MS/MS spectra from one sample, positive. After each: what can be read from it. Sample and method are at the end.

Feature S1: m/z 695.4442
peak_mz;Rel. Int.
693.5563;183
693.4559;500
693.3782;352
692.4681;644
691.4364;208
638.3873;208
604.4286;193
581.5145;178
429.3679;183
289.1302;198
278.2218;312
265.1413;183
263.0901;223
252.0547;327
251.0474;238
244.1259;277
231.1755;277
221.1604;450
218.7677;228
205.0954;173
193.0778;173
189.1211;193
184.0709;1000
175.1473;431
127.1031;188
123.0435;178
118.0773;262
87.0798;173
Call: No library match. Formula: undetermined. By mass alone: 123.0435 C7H7O2+, 87.0798 C5H11O+. Observed at 807 s.

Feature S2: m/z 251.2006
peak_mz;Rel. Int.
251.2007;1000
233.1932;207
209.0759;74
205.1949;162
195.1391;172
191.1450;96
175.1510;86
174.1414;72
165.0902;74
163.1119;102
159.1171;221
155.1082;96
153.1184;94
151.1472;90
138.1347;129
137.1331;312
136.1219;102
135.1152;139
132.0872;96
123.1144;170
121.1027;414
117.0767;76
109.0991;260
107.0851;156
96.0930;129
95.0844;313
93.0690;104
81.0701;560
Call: Composition C16H27O2+; not identified further. Observed at 676 s.

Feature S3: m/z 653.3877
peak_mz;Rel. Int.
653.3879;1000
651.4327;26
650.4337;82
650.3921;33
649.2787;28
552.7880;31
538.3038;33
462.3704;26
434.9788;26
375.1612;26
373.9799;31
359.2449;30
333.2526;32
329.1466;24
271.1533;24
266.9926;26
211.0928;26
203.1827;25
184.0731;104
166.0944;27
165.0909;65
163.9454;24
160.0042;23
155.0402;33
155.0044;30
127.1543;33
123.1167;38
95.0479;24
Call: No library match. Formula: undetermined. By mass alone: 165.0909 C10H13O2+, 123.1167 C9H15+. Observed at 529 s.

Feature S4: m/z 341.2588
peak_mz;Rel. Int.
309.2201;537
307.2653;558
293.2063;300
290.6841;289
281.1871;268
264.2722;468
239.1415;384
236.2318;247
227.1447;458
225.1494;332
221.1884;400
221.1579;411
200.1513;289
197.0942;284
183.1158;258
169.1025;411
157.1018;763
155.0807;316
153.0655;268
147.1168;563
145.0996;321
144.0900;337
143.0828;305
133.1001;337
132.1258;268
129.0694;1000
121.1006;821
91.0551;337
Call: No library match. Formula: undetermined. By mass alone: 147.1168 C11H15+, 129.0694 C10H9+, 121.1006 C9H13+. Observed at 541 s.

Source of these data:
Organism: Homo sapiens
MS platform: maXis 4G
Preparation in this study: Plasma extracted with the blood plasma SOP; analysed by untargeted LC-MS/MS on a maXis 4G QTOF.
Material: blood plasma
Clinical group: healthy
Dataset: Nobel twin study blood plasma
Keywords: blood, serum, twins, NAFLD, Cirrhosis
